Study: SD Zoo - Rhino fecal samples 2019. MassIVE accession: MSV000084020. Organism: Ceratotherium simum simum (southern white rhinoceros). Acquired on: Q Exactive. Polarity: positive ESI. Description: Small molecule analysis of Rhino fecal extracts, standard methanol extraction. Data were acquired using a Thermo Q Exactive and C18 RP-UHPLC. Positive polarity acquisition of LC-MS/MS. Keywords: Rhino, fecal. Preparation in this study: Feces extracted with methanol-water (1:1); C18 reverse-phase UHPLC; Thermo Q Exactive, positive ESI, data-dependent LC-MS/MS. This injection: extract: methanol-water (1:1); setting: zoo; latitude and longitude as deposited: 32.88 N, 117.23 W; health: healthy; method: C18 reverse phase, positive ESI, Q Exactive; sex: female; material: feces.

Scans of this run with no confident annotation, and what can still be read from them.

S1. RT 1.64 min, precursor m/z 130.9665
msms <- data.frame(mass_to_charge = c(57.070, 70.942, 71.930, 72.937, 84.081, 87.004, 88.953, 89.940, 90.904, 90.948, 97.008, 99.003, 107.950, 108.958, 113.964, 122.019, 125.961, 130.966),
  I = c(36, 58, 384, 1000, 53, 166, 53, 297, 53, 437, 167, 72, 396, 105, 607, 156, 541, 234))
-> Likely iron adduct ion: FeC2H5NO2+. (p = 0.97)

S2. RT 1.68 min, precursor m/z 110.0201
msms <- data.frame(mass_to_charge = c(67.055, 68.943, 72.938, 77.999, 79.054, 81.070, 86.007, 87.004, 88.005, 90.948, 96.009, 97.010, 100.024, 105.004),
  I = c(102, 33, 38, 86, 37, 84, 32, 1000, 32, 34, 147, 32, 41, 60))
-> Likely magnesium adduct ion: MgC2H4N3O+. A better scan would help confirm this. (p = 0.89)

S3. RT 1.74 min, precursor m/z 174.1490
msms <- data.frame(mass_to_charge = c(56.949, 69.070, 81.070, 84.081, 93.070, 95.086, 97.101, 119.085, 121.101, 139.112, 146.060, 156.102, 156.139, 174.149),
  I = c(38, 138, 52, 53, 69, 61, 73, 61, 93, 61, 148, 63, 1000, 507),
  assignment = c(NA, "C5H9+", "C6H9+", "C5H10N+", "C7H9+", "C7H11+", "C7H13+", NA, "C9H13+", "C9H15O+", NA, NA, "C9H18NO+", "C9H20NO2+ (precursor)"))
-> [M+H]+ of C9H19NO2; best candidate, uncertain: 9-aminononanoic acid, NCCCCCCCCC(=O)O. (p = 0.65).
Ranked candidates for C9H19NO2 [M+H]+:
  9-aminononanoic acid, NCCCCCCCCC(=O)O 0.65
  none of these 0.35

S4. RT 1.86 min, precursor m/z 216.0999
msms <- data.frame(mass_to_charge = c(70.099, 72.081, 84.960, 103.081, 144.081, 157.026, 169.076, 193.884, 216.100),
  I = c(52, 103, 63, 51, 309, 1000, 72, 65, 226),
  assignment = c(NA, "C4H10N+", NA, NA, "C10H10N+", "C8H6NaO2+", NA, NA, "C11H15NNaO2+ (precursor)"))
-> Tentative composition C11H15NNaO2+. (p = 0.69).
Ranked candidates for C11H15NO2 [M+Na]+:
  2-phenyl-2-(trimethylazaniumyl)acetate, C[N+](C)(C)C(C(=O)[O-])c1ccccc1 0.10
  none of these 0.90

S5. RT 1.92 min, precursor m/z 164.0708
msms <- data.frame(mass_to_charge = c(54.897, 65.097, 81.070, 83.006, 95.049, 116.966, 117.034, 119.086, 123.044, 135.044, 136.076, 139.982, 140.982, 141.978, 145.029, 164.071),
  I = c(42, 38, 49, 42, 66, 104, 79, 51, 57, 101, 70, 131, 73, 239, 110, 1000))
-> Tentative composition C9H10NO2+. A better scan would help confirm this.

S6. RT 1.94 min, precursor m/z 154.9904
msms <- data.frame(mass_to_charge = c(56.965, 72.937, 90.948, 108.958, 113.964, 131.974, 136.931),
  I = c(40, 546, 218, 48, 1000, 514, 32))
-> Likely inorganic or metal-containing ion. (p = 0.80)

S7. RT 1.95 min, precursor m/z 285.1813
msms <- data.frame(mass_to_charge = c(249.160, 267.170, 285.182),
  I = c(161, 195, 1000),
  assignment = c("C14H21N2O2+", "C14H23N2O3+", "C14H25N2O4+ (precursor)"))
-> Tentative composition C14H25N2O4+. A better scan would help confirm this. (p = 0.69).
Ranked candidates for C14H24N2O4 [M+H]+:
  OCCN(CCO)c1ccccc1N(CCO)CCO 0.14
  CC(C)(C)CCc1nc2n(c1CO)CC(O)C(O)C2O 0.07
  none of these 0.79

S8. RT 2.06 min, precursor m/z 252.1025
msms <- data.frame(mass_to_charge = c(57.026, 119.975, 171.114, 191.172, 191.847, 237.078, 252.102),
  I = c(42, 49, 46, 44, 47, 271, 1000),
  assignment = c(NA, NA, NA, NA, NA, "C15H11NO2+•", "C16H14NO2+ (precursor)"))
-> Tentative composition C16H14NO2+. A better scan would help confirm this. (p = 0.79)

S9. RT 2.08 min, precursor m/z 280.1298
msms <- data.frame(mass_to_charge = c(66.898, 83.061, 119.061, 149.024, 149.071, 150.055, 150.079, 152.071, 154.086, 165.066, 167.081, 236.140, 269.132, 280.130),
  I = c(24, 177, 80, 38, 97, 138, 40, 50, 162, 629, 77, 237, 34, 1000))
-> Losses from the precursor: CO2 to 236.140. Small ions: 167.081 C8H11N2O2+, 154.086 C8H12NO2+, 150.055 C8H8NO2+, 119.061 C7H7N2+, 83.061 C4H7N2+. Tentative formulas, best first: C13H18N3O4+ 0.33. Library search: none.

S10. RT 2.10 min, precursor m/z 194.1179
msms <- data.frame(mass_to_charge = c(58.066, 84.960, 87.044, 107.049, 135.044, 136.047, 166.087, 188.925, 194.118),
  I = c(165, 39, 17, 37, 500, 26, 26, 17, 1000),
  assignment = c("C3H8N+", NA, NA, "C7H7O+", "C8H7O2+", NA, "C9H12NO2+", NA, "C11H16NO2+ (precursor)"))
-> [M]+ of C11H16NO2; best candidate, uncertain: (4-carboxyphenyl)methyl-trimethylazanium, C[N+](C)(C)Cc1ccc(C(=O)O)cc1. (p = 0.56).
Ranked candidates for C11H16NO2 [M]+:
  (4-carboxyphenyl)methyl-trimethylazanium, C[N+](C)(C)Cc1ccc(C(=O)O)cc1 0.56
  (3-carboxyphenyl)methyl-trimethylazanium, C[N+](C)(C)Cc1cccc(C(=O)O)c1 0.06
  none of these 0.38

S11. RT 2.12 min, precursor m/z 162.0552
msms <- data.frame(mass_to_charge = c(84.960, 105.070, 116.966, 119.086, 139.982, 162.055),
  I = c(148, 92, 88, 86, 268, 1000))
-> Composition C9H8NO2+; not identified further. A better scan would help confirm this.

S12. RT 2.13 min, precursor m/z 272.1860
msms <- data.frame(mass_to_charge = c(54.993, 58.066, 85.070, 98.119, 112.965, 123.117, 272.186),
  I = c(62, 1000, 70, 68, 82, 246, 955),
  assignment = c(NA, "C3H8N+", NA, NA, NA, "C9H15+", "C14H26NO4+ (precursor)"))
-> Tentative composition C14H26NO4+. (p = 0.71)

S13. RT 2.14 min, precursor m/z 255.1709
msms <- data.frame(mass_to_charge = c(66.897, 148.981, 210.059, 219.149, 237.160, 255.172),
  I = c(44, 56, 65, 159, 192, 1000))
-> Losses from the precursor: H2O to 237.160, 2 H2O to 219.149. No formula scored well. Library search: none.

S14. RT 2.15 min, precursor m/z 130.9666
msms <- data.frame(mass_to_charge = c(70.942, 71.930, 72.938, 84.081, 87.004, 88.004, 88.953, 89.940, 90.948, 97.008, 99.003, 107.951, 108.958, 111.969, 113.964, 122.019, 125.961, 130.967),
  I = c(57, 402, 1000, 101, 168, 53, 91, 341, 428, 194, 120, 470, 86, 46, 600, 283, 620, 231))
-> Likely inorganic or metal-containing ion. (p = 0.80)

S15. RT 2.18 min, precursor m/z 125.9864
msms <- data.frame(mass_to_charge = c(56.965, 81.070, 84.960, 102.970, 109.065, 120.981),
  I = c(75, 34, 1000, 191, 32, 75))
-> Likely calcium adduct ion: CaC3H4NO2+. (p = 0.65)

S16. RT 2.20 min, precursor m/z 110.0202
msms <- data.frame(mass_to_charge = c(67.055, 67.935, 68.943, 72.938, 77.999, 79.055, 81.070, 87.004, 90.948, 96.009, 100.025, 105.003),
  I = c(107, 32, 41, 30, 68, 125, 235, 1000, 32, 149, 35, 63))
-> Likely magnesium adduct ion: MgC2H4N3O+. A better scan would help confirm this. (p = 0.90)

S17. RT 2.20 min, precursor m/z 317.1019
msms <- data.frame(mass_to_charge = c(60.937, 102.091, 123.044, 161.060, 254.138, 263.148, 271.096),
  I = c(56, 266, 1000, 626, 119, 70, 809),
  assignment = c(NA, NA, "C7H7O2+", "C10H9O2+", NA, NA, "C16H15O4+"))
-> C17H17O6+; most likely C17H16O6 as [M+H]+. No structure assigned. (p = 0.82)

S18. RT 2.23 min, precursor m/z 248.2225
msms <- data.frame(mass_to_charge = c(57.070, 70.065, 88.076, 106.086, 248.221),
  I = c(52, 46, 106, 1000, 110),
  assignment = c("C4H9+", "C4H8N+", "C4H10NO+", "C4H12NO2+", "C13H30NO3+ (precursor)"))
-> C13H30NO3+; most likely C13H29NO3 as [M+H]+. No structure assigned. Likely class: Organonitrogen compounds. (p = 0.82)

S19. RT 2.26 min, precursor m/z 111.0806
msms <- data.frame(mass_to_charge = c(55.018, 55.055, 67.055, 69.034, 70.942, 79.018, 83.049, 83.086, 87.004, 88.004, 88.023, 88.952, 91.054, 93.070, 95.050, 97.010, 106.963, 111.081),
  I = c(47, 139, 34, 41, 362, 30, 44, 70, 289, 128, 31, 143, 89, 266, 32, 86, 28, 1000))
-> Composition C7H11O+; not identified further.

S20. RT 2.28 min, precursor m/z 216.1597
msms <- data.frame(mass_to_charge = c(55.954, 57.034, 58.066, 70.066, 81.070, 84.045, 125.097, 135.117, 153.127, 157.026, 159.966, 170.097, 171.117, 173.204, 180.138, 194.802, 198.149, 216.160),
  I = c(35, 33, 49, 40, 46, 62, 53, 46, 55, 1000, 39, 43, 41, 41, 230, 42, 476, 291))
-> Tentative composition C11H22NO3+.

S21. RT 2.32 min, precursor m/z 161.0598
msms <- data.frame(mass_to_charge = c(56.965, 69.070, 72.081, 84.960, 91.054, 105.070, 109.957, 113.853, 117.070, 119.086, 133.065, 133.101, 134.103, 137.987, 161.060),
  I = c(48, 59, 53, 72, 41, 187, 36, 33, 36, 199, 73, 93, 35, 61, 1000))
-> Composition C10H9O2+; not identified further.

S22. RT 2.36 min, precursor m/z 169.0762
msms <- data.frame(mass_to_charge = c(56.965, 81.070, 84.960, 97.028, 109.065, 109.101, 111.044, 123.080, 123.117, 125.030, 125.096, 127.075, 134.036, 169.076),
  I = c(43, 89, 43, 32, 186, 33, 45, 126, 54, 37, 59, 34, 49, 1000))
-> Small ions: 109.101 C8H13+, 81.070 C6H9+. No formula scored well. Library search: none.

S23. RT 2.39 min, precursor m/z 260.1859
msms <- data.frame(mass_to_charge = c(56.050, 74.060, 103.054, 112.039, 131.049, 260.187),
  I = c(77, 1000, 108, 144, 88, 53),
  assignment = c("C3H6N+", "C3H8NO+", "C8H7+", "C5H6NO2+", "C9H7O+", "C13H26NO4+ (precursor)"))
-> Tentative composition C13H26NO4+. (p = 0.86)

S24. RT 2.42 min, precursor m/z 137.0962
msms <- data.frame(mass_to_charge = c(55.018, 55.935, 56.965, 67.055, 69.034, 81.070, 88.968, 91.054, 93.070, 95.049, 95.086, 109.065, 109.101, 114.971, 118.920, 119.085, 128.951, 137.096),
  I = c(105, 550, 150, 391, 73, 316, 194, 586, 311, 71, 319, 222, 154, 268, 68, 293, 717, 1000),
  assignment = c("C3H3O+", NA, NA, "C5H7+", "C4H5O+", "C6H9+", NA, "C7H7+", "C7H9+", "C6H7O+", "C7H11+", "C7H9O+", "C8H13+", NA, NA, "C9H11+", NA, "C9H13O+ (precursor)"))
-> Composition C9H13O+; not identified further. (p = 1.00)

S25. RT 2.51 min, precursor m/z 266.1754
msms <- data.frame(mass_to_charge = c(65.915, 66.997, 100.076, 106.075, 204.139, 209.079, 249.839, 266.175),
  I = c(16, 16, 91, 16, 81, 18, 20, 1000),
  assignment = c(NA, NA, "C5H10NO+", NA, "C13H18NO+", NA, NA, "C15H24NO3+ (precursor)"))
-> C15H24NO3+; most likely C15H23NO3 as [M+H]+. No structure assigned. A better scan would help confirm this. (p = 0.82).
Ranked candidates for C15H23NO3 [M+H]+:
  1-(2,5-dimethylphenoxy)-3-morpholin-4-ylpropan-2-ol, Cc1ccc(C)c(OCC(O)CN2CCOCC2)c1 0.16
  none of these 0.84
